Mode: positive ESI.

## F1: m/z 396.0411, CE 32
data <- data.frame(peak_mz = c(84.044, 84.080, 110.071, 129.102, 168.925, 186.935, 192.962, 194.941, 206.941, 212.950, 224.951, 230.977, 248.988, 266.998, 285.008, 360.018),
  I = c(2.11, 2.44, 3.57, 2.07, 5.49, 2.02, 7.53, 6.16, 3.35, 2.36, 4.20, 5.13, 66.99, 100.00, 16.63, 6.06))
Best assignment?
Likely siloxane background ion. Estimated probability 0.95. Elutes at 1.4 min.

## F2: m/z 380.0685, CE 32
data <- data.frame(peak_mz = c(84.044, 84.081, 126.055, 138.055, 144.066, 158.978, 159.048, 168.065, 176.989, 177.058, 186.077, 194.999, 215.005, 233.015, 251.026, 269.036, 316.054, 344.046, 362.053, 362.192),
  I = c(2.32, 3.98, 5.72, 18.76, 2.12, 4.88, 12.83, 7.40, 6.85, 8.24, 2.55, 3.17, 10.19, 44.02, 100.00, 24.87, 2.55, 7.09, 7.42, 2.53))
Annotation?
Precursor loses C5H7NO3 to 251.026. Low-mass fragments fit 138.055 C7H8NO2+, 126.055 C6H8NO2+. No confident formula. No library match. Elutes at 1.4 min.

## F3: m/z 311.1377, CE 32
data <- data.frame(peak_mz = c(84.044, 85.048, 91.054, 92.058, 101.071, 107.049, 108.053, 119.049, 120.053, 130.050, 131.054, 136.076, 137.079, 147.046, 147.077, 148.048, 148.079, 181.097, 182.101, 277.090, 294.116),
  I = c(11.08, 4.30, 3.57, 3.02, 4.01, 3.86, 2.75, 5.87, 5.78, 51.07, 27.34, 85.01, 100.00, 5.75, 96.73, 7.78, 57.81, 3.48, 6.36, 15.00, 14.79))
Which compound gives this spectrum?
Low-mass fragments fit 147.077 C5H11N2O3+, 136.076 C8H10NO+, 130.050 C5H8NO3+, 84.044 C4H6NO+. Commonly read as 136.076 (tyrosine immonium), though other structures fit. No confident formula. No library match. The spectrum may be mixed. Elutes at 1.5 min.

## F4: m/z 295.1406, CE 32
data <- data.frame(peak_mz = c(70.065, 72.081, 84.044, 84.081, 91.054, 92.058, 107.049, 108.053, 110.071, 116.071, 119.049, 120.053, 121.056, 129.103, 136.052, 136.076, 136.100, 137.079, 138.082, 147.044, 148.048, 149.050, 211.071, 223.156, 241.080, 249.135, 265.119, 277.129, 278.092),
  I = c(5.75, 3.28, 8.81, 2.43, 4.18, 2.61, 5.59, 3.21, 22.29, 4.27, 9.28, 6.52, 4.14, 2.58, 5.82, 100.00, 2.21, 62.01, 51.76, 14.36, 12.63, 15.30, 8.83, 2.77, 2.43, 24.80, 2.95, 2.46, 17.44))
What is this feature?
Precursor loses CH2O2 to 249.135. Low-mass fragments fit 136.076 C8H10NO+, 110.071 C5H8N3+, 107.049 C7H7O+, 84.044 C4H6NO+, 70.065 C4H8N+. Commonly read as 136.076 (tyrosine immonium), 110.071 (histidine immonium), though other structures fit. No confident formula. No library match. Elutes at 1.5 min.

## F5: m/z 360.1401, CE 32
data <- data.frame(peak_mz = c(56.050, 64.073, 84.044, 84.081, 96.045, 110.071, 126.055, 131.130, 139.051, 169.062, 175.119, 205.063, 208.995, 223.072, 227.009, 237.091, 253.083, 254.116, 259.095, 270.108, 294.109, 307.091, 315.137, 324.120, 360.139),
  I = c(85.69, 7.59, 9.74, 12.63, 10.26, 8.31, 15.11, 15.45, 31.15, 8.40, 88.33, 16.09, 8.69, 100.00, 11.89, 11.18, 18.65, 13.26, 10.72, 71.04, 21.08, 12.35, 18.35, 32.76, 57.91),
  ann = c("C3H6N+", NA, "C4H6NO+", "C5H10N+", "C5H6NO+", "C5H8N3+", "C6H8NO2+", NA, "C6H7N2O2+", NA, NA, NA, NA, "C10H11N2O4+ (loss of C4H11NO4)", NA, NA, NA, NA, "C13H13N3O3+•", "C11H16N3O5+ (loss of C3H6O3)", "C13H16N3O5+ (loss of CH6O3)", NA, NA, "C14H18N3O6+ (loss of 2 H2O)", "C14H22N3O8+ (precursor)"))
Annotation?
Tentatively Cn1cc(C2OC(CO)C(O)C2O)c(=O)n(CCC(N)C(=O)O)c1=O or a related isomer (C14H21N3O8, [M+H]+). Estimated probability 0.52. Elutes at 1.5 min.
Possible structures for C14H21N3O8 [M+H]+ (probability): 0.34 Cn1cc(C2OC(CO)C(O)C2O)c(=O)n(CCC(N)C(=O)O)c1=O; 0.08 CC1(c2c[nH]c(=O)n(CCC(N)C(=O)O)c2=O)OC(CO)C(O)C1O; 0.07 CC1(C2OC(CO)C(O)C2O)C=NC(=O)N(CCC(N)C(=O)O)C1=O; 0.51 none of these

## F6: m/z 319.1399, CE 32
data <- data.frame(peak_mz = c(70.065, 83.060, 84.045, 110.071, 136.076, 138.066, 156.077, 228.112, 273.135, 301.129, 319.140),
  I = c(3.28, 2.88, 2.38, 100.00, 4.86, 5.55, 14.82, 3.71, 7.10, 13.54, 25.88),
  ann = c(NA, NA, NA, "C5H8N3+", "C8H10NO+ (loss of C7H9N3O3)", "C6H8N3O+ (loss of C9H11NO3)", "C6H10N3O2+ (loss of C9H9NO2)", NA, "C14H17N4O2+ (loss of CH2O2)", "C15H17N4O3+ (loss of H2O)", "C15H19N4O4+ (precursor)"))
Annotation?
Tentatively histidyltyrosine, NC(Cc1cnc[nH]1)C(=O)NC(Cc1ccc(O)cc1)C(=O)O or a related isomer (C15H18N4O4, [M+H]+). Likely class: Carboxylic acids and derivatives. Estimated probability 0.52. Elutes at 1.6 min.
Possible structures for C15H18N4O4 [M+H]+ (probability): 0.35 histidyltyrosine, NC(Cc1cnc[nH]1)C(=O)NC(Cc1ccc(O)cc1)C(=O)O; 0.65 none of these

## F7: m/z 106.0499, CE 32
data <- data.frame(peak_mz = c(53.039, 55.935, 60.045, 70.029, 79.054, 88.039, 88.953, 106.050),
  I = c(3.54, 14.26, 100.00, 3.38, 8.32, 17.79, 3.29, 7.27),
  ann = c(NA, NA, "C2H6NO+ (loss of CH2O2)", NA, NA, "C3H6NO2+ (loss of H2O)", NA, "C3H8NO3+ (precursor)"))
Which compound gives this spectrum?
Likely SERINE, NC(CO)C(=O)O (C3H7NO3, [M+H]+). Likely class: Carboxylic acids and derivatives. Estimated probability 0.86. Elutes at 1.6 min.
Possible structures for C3H7NO3 [M+H]+ (probability): 0.86 SERINE, NC(CO)C(=O)O; 0.14 none of these

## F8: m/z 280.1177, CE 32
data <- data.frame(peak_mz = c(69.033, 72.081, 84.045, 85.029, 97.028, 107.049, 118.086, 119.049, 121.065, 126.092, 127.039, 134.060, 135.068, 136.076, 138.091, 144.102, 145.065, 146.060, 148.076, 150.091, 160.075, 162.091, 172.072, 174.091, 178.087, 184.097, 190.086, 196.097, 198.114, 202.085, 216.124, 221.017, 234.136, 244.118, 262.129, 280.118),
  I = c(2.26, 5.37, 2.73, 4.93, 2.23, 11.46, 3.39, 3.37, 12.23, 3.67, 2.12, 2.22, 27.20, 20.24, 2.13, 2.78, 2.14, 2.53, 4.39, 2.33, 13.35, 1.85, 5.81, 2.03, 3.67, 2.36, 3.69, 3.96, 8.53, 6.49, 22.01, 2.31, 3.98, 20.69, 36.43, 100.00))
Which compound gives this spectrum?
Low-mass fragments fit 172.072 C6H10N3O3+, 144.102 C7H14NO2+, 138.091 C8H12NO+, 136.076 C8H10NO+, 127.039 C6H7O3+, 126.092 C7H12NO+, 121.065 C8H9O+, 118.086 C5H12NO2+, 107.049 C7H7O+, 97.028 C5H5O2+, 85.029 C4H5O2+, 84.045 C4H6NO+, 72.081 C4H10N+, 69.033 C4H5O+. Commonly read as 136.076 (tyrosine immonium), though other structures fit. No confident formula. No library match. The spectrum may be mixed. Elutes at 1.6 min.

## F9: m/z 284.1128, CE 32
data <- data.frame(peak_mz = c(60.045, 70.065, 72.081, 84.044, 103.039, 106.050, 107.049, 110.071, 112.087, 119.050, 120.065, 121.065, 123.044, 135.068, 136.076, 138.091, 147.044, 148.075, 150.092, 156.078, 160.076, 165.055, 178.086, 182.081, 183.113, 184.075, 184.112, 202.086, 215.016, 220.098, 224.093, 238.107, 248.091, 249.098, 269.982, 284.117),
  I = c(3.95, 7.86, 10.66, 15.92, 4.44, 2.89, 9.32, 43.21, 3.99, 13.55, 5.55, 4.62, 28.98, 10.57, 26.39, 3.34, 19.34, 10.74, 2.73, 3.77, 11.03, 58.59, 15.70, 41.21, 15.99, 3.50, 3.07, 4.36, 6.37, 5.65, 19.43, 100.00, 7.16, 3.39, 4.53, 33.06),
  ann = c(NA, "C4H8N+", "C4H10N+", "C4H6NO+", "C4H7O3+ (loss of C9H11NO3)", NA, "C7H7O+ (loss of C6H11NO5)", NA, NA, "C8H7O+ (loss of C5H11NO5)", "C4H10NO3+ (loss of C9H8O3)", "C8H9O+ (loss of C5H9NO5)", "C7H7O2+ (loss of C6H11NO4)", "C8H9NO+•", "C8H10NO+ (loss of C5H8O5)", NA, "C9H7O2+ (loss of C4H11NO4)", "C9H10NO+ (loss of C4H8O5)", NA, NA, "C10H10NO+ (loss of C3H8O5)", "C9H9O3+ (loss of C4H9NO3)", "C10H12NO2+ (loss of C3H6O4)", "C9H12NO3+ (loss of C4H6O3)", NA, NA, NA, "C12H12NO2+ (loss of CH6O4)", NA, "C12H14NO3+ (loss of CH2O2 + H2O)", "C11H14NO4+ (loss of C2H4O2)", "C12H16NO4+ (loss of CH2O2)", NA, NA, NA, NA))
Which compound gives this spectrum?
Likely formula C13H17NO6 ([M+H]+, ion C13H18NO6+). Likely class: Carboxylic acids and derivatives. Estimated probability 0.89. Elutes at 1.7 min.
Possible structures for C13H17NO6 [M+H]+ (probability): 0.15 O=C(O)CC(O)CNC(Cc1ccc(O)cc1)C(=O)O (in silico); 0.03 O=C(CNC(Cc1ccc(O)cc1)C(=O)O)C(O)CO (in silico); 0.82 none of these

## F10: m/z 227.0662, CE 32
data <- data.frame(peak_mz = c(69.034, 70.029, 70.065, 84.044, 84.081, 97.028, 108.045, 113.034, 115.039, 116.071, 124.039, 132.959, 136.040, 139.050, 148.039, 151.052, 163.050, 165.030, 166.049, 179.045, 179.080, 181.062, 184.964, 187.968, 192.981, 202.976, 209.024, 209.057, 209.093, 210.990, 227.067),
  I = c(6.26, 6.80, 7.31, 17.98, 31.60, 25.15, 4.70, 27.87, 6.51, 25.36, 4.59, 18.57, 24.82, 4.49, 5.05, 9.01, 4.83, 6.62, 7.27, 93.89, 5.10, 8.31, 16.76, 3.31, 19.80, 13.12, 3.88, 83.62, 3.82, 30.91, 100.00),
  ann = c("C4H5O+ (loss of C5H6N2O4)", "C3H4NO+ (loss of C6H7NO4)", "C4H8N+ (loss of C5H3NO5)", "C4H6NO+ (loss of C5H5NO4)", NA, "C5H5O2+ (loss of C4H6N2O3)", "C6H6NO+ (loss of C3H5NO4)", "C4H5N2O2+ (loss of C5H6O3)", NA, NA, "C6H6NO2+ (loss of C3H5NO3)", NA, "C7H6NO2+ (loss of C2H5NO3)", "C6H7N2O2+ (loss of C3H4O3)", "C8H6NO2+ (loss of CH5NO3)", NA, "C8H7N2O2+ (loss of CH2O2 + H2O)", "C7H5N2O3+ (loss of C2H6O2)", "C8H8NO3+ (loss of CH3NO2)", "C8H7N2O3+ (loss of CH4O2)", NA, "C8H9N2O3+ (loss of CH2O2)", NA, NA, NA, NA, NA, "C9H9N2O4+ (loss of H2O)", NA, NA, "C9H11N2O5+ (precursor)"))
What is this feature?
Likely formula C9H10N2O5 ([M+H]+, ion C9H11N2O5+). Estimated probability 0.77. Elutes at 1.7 min.
Possible structures for C9H10N2O5 [M+H]+ (probability): 0.14 O=c1ccn2c(n1)OC1C(O)C(CO)OC12; 0.10 O=c1ccn2c(n1)OC1C(CO)OC2C1O; 0.76 none of these

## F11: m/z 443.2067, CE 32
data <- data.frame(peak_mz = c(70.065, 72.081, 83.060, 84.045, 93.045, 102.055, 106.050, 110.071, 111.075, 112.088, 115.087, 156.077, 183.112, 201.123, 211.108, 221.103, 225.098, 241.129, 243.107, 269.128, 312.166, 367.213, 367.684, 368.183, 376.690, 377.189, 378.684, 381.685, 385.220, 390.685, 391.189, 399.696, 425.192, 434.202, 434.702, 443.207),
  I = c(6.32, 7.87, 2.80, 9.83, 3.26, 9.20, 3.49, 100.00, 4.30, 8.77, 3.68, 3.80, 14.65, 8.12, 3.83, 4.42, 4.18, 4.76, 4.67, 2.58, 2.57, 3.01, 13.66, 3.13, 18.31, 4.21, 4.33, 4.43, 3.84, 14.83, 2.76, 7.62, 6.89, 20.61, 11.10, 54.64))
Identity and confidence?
Likely multiply charged ion. This ion alone may not settle the call. Estimated probability 0.90. Elutes at 1.8 min.

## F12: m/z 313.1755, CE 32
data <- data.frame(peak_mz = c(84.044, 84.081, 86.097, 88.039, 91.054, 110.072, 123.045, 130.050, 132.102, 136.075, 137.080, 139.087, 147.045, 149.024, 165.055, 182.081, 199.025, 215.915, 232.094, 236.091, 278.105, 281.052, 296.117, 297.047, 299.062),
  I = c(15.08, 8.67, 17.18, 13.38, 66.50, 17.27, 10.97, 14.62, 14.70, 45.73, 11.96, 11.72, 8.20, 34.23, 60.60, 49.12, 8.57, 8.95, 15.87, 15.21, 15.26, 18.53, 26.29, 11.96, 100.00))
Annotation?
Low-mass fragments fit 136.075 C8H10NO+, 132.102 C6H14NO2+, 130.050 C5H8NO3+, 91.054 C7H7+, 88.039 C3H6NO2+, 86.097 C5H12N+, 84.081 C5H10N+, 84.044 C4H6NO+. Commonly read as 136.075 (tyrosine immonium), 91.054 (benzyl or tropylium), 86.097 (leucine or isoleucine immonium), though other structures fit. No confident formula. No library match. Elutes at 1.8 min.

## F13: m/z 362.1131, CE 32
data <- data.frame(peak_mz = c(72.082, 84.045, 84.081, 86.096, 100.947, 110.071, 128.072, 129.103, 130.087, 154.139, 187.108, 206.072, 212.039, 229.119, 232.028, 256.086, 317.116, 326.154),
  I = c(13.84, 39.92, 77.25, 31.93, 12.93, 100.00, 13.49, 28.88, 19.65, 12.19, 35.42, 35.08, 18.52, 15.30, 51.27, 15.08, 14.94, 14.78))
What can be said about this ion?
Low-mass fragments fit 110.071 C5H8N3+, 86.096 C5H12N+, 84.081 C5H10N+, 84.045 C4H6NO+. Commonly read as 110.071 (histidine immonium), 86.096 (leucine or isoleucine immonium), 84.081 (lysine or pipecolate immonium), though other structures fit. Candidate ion formulas, none certain: C20H16N3O4+ 0.22. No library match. The spectrum may be mixed. Elutes at 2.0 min.

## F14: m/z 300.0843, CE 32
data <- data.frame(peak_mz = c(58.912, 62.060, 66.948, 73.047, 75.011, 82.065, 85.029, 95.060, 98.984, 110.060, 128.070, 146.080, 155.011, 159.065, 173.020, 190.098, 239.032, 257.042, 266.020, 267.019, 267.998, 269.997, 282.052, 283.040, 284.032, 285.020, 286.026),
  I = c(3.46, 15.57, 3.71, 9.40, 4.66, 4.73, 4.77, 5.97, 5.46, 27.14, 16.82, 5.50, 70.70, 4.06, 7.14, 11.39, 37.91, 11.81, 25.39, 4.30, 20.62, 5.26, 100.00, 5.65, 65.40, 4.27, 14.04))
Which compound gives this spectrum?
Ion formula probably C11H19KNO6+. This ion alone may not settle the call. Elutes at 2.0 min.

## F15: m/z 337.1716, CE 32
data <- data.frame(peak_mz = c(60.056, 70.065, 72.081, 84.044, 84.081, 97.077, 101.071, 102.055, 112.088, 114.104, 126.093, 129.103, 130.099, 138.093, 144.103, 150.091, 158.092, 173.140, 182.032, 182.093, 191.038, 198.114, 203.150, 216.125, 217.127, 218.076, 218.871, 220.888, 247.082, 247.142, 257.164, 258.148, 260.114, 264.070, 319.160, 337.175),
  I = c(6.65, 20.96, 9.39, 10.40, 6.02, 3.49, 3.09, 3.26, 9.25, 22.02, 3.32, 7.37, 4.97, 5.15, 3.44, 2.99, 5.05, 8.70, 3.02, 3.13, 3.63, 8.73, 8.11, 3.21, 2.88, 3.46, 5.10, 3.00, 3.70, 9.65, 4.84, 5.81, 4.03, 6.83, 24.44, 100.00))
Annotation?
Candidate ion formulas, none certain: C21H22FN2O+ 0.91. Top candidate: [M+H]+ of C21H21FN2O. Assuming C21H22FN2O+: fragment formulas: 319.160 C21H20FN2+, 150.091 C9H12NO+, 129.103 C6H13N2O+, 101.071 C4H9N2O+, 97.077 C5H9N2+, 84.081 C5H10N+, 84.044 C4H6NO+, 72.081 C4H10N+, 70.065 C4H8N+. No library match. Elutes at 2.0 min.

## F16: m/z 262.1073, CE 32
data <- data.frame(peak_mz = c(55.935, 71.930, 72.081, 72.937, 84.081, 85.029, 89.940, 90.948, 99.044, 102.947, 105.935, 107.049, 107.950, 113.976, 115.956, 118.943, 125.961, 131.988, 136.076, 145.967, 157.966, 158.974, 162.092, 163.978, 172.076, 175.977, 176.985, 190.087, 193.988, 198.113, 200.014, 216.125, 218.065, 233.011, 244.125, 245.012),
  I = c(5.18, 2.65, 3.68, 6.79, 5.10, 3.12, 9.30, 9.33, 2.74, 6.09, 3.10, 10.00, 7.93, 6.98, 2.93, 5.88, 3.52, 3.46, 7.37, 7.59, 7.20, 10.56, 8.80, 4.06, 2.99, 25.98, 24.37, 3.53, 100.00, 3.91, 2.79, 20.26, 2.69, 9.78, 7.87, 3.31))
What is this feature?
Low-mass fragments fit 136.076 C8H10NO+, 107.049 C7H7O+, 84.081 C5H10N+. No confident formula. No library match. The spectrum may be mixed. Elutes at 2.0 min.

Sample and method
Organism: Homo sapiens
Instrument: Thermo Q Exactive HF-X Orbitrap
Clinical group: low semen quality
Birth outcome: Not-live birth
Material: seminal plasma
Run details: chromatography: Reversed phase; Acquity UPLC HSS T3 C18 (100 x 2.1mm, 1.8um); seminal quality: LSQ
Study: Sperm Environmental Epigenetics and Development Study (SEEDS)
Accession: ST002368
